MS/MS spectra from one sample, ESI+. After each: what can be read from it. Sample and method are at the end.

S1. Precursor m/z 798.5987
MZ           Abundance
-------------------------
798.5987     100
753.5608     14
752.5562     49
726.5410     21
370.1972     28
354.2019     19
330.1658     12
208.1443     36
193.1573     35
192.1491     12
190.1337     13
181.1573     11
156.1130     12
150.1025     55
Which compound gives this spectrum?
By mass alone: 156.1130 C7H14N3O+, 150.1025 C8H12N3+. No formula scored well. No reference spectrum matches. RT = 434 s

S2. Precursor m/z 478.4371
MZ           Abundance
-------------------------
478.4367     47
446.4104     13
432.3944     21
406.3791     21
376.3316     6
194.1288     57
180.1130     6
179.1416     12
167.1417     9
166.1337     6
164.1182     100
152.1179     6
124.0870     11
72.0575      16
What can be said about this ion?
By mass alone: 166.1337 C9H16N3+, 164.1182 C9H14N3+, 152.1179 C8H14N3+, 124.0870 C6H10N3+. No formula scored well. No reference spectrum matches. RT = 436 s

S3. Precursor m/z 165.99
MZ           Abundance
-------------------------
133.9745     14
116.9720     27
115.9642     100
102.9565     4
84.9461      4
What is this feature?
Likely inorganic or metal-containing ion. RT = 443 s

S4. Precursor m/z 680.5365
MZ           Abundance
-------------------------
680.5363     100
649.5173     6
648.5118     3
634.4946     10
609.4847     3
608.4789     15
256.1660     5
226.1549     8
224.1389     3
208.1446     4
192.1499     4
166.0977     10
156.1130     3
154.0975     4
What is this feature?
By mass alone: 166.0977 C8H12N3O+, 156.1130 C7H14N3O+, 154.0975 C7H12N3O+. No formula scored well. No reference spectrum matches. RT = 437 s

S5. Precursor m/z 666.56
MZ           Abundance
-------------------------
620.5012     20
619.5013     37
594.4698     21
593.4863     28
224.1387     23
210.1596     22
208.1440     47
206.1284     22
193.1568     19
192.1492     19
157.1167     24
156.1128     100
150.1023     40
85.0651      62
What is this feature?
By mass alone: 156.1128 C7H14N3O+, 150.1023 C8H12N3+, 85.0651 C5H9O+. No formula scored well. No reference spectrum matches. RT = 442 s

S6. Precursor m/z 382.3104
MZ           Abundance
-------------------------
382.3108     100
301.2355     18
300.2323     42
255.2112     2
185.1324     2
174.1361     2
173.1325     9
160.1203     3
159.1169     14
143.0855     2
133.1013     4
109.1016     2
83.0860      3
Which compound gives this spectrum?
By mass alone: 173.1325 C13H17+, 159.1169 C12H15+, 133.1013 C10H13+, 109.1016 C8H13+, 83.0860 C6H11+. No formula scored well. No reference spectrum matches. RT = 439 s

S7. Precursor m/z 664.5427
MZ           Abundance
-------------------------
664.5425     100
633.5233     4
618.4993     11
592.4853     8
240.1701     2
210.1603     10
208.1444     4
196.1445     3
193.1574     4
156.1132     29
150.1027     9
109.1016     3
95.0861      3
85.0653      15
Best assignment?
By mass alone: 156.1132 C7H14N3O+, 150.1027 C8H12N3+, 109.1016 C8H13+, 95.0861 C7H11+, 85.0653 C5H9O+. No formula scored well. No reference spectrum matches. RT = 439 s

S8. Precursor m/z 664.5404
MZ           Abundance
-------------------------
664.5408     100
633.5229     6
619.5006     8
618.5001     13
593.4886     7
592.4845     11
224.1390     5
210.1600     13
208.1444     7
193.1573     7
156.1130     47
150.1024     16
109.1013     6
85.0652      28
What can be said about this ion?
By mass alone: 156.1130 C7H14N3O+, 150.1024 C8H12N3+, 109.1013 C8H13+, 85.0652 C5H9O+. No formula scored well. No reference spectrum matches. RT = 442 s

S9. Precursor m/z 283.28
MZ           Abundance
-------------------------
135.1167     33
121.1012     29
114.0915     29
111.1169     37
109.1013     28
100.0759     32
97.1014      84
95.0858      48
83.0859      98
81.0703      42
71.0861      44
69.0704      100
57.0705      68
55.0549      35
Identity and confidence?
By mass alone: 83.0859 C6H11+, 81.0703 C6H9+, 71.0861 C5H11+, 69.0704 C5H9+, 57.0705 C4H9+, 55.0549 C4H7+. No formula scored well. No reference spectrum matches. RT = 442 s

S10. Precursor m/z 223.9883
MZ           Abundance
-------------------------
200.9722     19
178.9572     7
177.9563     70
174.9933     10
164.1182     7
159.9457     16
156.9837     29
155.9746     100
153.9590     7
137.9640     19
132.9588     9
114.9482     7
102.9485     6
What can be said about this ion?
Likely inorganic or metal-containing ion. RT = 439 s

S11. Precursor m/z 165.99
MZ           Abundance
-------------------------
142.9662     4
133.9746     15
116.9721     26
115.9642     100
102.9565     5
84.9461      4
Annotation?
Likely inorganic or metal-containing ion. RT = 439 s

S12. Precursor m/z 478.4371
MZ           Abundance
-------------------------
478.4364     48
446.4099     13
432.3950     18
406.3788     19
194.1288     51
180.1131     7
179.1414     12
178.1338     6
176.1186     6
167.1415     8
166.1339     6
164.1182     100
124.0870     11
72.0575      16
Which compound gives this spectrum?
By mass alone: 166.1339 C9H16N3+, 164.1182 C9H14N3+, 124.0870 C6H10N3+. No formula scored well. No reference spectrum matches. RT = 439 s

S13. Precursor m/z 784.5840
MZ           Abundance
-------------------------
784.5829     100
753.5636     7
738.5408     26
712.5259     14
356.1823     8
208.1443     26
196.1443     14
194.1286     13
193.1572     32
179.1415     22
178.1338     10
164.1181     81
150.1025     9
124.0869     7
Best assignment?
By mass alone: 164.1181 C9H14N3+, 150.1025 C8H12N3+, 124.0869 C6H10N3+. No formula scored well. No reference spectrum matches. RT = 440 s

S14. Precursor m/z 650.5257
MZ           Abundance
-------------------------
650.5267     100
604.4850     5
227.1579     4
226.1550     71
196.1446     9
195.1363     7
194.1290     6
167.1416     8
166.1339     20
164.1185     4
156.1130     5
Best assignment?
By mass alone: 166.1339 C9H16N3+, 164.1185 C9H14N3+, 156.1130 C7H14N3O+. No formula scored well. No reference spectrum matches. RT = 438 s

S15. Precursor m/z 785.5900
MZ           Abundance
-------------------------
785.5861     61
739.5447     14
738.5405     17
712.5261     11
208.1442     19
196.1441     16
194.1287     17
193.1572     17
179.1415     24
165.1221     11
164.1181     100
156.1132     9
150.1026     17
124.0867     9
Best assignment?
By mass alone: 164.1181 C9H14N3+, 156.1132 C7H14N3O+, 150.1026 C8H12N3+, 124.0867 C6H10N3+. No formula scored well. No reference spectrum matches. RT = 441 s

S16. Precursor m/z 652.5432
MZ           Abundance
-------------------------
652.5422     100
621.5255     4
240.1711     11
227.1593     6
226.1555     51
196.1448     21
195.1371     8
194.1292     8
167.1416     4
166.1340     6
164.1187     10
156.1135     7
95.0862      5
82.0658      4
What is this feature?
By mass alone: 166.1340 C9H16N3+, 156.1135 C7H14N3O+, 95.0862 C7H11+, 82.0658 C5H8N+. No formula scored well. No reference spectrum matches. RT = 442 s

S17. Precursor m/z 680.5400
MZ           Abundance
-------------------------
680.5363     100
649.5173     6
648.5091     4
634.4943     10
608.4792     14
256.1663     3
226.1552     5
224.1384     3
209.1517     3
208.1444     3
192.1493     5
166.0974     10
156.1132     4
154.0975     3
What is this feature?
By mass alone: 166.0974 C8H12N3O+, 156.1132 C7H14N3O+, 154.0975 C7H12N3O+. No formula scored well. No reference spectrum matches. RT = 440 s

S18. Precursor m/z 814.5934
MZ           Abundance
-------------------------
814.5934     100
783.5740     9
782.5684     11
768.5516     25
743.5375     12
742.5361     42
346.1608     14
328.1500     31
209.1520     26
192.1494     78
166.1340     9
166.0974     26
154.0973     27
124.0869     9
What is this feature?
By mass alone: 166.1340 C9H16N3+, 166.0974 C8H12N3O+, 154.0973 C7H12N3O+, 124.0869 C6H10N3+. No formula scored well. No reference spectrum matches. RT = 440 s

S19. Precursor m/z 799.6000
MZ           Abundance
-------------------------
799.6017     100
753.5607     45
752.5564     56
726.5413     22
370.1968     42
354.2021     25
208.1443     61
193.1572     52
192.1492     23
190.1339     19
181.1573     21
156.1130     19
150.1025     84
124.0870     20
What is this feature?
By mass alone: 156.1130 C7H14N3O+, 150.1025 C8H12N3+, 124.0870 C6H10N3+. No formula scored well. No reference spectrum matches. RT = 435 s

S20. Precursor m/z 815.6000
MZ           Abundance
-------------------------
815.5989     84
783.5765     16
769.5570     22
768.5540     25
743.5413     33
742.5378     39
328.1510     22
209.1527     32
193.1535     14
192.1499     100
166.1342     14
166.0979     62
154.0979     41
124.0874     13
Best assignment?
By mass alone: 154.0979 C7H12N3O+. No formula scored well. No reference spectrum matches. RT = 441 s

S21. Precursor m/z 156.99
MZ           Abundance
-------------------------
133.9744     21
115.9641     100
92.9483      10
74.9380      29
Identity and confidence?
Likely inorganic or metal-containing ion. RT = 442 s

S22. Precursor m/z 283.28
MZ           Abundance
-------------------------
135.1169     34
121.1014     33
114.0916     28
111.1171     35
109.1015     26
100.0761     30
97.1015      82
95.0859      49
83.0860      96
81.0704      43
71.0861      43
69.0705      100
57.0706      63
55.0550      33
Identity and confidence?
By mass alone: 83.0860 C6H11+, 81.0704 C6H9+, 71.0861 C5H11+, 69.0705 C5H9+, 57.0706 C4H9+, 55.0550 C4H7+. No formula scored well. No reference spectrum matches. RT = 435 s

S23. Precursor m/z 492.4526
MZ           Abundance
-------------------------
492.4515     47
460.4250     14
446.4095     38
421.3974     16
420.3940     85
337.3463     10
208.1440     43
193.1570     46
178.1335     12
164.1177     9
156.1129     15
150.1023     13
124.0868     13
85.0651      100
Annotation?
By mass alone: 164.1177 C9H14N3+, 156.1129 C7H14N3O+, 150.1023 C8H12N3+, 124.0868 C6H10N3+, 85.0651 C5H9O+. No formula scored well. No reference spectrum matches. RT = 437 s

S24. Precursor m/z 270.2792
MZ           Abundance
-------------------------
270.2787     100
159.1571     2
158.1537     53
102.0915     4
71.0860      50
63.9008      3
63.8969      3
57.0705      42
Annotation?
By mass alone: 102.0915 C5H12NO+, 71.0860 C5H11+, 57.0705 C4H9+. No formula scored well. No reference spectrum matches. RT = 440 s

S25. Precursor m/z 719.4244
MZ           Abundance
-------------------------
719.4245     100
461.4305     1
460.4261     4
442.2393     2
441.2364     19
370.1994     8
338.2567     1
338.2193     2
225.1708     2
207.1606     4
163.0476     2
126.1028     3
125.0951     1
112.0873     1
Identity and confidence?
By mass alone: 126.1028 C6H12N3+. No formula scored well. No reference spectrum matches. RT = 436 s

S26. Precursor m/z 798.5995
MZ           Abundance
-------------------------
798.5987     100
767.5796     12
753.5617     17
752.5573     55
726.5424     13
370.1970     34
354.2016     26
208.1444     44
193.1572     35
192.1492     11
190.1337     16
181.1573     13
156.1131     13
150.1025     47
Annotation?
By mass alone: 156.1131 C7H14N3O+, 150.1025 C8H12N3+. No formula scored well. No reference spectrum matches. RT = 438 s

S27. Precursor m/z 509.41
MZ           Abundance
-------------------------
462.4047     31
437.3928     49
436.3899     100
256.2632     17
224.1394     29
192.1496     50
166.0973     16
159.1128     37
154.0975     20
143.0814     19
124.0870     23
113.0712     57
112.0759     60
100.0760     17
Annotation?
By mass alone: 166.0973 C8H12N3O+, 154.0975 C7H12N3O+, 143.0814 C6H11N2O2+, 124.0870 C6H10N3+, 113.0712 C5H9N2O+, 112.0759 C6H10NO+, 100.0760 C5H10NO+. No formula scored well. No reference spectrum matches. RT = 435 s

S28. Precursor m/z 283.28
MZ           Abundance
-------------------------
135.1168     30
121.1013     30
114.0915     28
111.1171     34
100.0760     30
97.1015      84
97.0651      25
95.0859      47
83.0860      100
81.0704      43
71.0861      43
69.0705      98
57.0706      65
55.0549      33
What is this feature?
By mass alone: 83.0860 C6H11+, 81.0704 C6H9+, 71.0861 C5H11+, 69.0705 C5H9+, 57.0706 C4H9+, 55.0549 C4H7+. No formula scored well. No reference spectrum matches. RT = 439 s

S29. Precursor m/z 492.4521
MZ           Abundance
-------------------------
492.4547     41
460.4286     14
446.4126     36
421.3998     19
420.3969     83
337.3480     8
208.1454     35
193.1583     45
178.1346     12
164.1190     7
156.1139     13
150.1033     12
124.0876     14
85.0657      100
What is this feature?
By mass alone: 85.0657 C5H9O+. No formula scored well. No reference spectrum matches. RT = 441 s

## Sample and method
Organism or sample type: Euphorbiaceae
Mass spectrometer: Q-Exactive Plus
Preparation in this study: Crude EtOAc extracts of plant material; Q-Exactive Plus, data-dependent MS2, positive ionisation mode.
Setting: New Caledonia
Material: plant crude extract
Extract: ethyl acetate
Method: Q-Exactive Plus, ddMS2, positive mode
Data set: New Caledonian Euphorbiaceae part1
Keywords: euphorbiaceae, new-caledonia
Accession: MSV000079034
